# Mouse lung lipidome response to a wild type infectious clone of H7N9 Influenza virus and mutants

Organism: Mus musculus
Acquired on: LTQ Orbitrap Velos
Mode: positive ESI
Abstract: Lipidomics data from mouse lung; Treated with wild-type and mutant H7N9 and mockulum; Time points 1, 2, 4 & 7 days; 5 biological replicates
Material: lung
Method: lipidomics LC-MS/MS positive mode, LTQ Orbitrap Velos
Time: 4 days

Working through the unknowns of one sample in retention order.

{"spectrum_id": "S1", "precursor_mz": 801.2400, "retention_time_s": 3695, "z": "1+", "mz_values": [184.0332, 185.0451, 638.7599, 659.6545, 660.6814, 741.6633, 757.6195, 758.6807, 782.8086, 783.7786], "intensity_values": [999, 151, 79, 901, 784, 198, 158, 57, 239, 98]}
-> Tentative composition C35H45O21+. Much of the strong signal is not assigned to this ion.

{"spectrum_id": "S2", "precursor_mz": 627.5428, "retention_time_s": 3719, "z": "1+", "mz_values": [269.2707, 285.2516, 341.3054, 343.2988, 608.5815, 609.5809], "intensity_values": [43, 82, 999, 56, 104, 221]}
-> Ranked ion formulas (unconfirmed): C40H71N2O3+ 0.56. Top candidate: [M+H]+ of C40H70N2O3. Under C40H71N2O3+: main product ions: 343.2988 C24H39O+, 341.3054 C21H41O3+, 285.2516 C16H33N2O2+. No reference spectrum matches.

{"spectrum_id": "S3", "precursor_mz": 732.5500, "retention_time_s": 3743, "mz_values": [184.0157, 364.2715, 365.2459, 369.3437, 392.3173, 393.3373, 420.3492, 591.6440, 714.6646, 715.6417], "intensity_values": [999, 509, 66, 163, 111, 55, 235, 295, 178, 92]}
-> Tentative composition C40H79NO8P+. (p = 0.58).
Peaks: m/z 184.0157 C7H7NO3P+; m/z 365.2459 C25H33O2+

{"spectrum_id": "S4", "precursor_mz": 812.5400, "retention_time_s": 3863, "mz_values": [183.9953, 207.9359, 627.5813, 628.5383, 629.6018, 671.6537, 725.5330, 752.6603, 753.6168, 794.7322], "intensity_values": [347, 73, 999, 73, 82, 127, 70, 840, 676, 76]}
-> Tentative composition C44H79NO10P+. This scan alone may not settle the call. Much of the strong signal is not assigned to this ion.

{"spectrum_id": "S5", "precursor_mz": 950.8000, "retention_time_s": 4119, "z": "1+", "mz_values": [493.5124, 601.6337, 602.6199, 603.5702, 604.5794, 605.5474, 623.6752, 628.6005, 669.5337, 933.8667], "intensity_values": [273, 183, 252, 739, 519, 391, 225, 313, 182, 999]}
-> Tentative composition C61H106NO6+. The selected precursor is its M+2 isotope peak. (p = 0.57)

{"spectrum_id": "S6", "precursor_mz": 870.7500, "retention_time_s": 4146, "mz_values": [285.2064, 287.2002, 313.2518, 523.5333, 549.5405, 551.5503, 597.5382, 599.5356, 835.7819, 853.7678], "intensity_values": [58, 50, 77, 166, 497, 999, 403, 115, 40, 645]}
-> The ion is C55H100NO6+.

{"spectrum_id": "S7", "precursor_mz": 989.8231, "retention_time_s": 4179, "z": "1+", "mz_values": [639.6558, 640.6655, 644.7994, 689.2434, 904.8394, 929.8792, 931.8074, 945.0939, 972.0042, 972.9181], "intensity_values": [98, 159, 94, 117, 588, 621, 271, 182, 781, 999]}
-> Tentative composition C63H109N2O6+. This ion alone may not settle the call.

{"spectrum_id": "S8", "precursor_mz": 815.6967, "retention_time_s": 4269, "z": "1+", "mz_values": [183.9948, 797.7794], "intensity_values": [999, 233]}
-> Tentative composition C47H96N2O6P+.

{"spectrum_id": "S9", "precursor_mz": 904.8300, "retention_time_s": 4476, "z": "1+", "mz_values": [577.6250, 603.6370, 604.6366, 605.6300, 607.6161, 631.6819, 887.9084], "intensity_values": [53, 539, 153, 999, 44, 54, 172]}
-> The ion is C57H110NO6+. This scan alone may not settle the call.

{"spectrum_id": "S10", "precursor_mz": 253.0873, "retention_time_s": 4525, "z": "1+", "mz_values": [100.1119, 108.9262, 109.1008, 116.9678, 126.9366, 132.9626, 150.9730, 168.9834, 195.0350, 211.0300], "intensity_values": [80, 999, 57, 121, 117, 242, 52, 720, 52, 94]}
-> Fragments with one fitting formula: 109.1008 C8H13+. No formula scored well. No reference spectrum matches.

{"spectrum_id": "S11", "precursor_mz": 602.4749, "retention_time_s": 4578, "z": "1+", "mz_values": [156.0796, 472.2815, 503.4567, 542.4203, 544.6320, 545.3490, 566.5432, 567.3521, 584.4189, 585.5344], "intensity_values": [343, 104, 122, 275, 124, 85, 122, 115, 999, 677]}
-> Tentative composition C37H64NO5+.

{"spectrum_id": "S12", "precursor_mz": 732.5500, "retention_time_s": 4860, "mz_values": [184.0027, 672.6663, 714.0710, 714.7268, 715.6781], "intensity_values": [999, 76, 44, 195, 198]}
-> Tentative composition C40H79NO8P+.

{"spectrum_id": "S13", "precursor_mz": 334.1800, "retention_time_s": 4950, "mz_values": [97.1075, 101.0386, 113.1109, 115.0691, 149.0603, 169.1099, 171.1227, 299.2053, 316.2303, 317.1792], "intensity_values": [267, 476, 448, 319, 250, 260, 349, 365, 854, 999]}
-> Fragments with one fitting formula: 101.0386 C8H5+. No formula scored well. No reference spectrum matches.

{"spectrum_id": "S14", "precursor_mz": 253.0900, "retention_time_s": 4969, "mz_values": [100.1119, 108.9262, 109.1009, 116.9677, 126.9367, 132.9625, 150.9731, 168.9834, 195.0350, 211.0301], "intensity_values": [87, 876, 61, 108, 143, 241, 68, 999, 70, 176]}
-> Fragments with one fitting formula: 109.1009 C8H13+. No formula scored well. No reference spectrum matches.

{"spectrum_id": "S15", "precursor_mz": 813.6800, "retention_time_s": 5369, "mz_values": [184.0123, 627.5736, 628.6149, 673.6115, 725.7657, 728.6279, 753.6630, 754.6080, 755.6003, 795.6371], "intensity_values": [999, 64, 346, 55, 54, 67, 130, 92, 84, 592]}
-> Tentative composition C47H94N2O6P+. (p = 0.52).
Peaks: m/z 728.6279 C43H87NO5P+ (loss of C4H7NO); m/z 753.6630 C45H90N2O4P+ (loss of C2H4O2); m/z 754.6080 C44H85NO6P+ (loss of C3H9N); m/z 755.6003 C43H84N2O6P+ (loss of C4H10)
